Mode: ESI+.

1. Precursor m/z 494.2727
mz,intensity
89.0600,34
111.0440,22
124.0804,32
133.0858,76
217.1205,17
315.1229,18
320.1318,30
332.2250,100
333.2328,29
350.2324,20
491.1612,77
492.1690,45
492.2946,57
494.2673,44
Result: By mass alone: 133.0858 C6H13O3+, 111.0440 C6H7O2+, 89.0600 C4H9O2+. Retention time: 264 s.

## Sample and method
Source: Homo sapiens
MS platform: maXis
Preparation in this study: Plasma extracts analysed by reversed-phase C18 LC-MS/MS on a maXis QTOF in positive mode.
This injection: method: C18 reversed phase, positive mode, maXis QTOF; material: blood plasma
Study: ONR - Human-Plasma - QTOF
MassIVE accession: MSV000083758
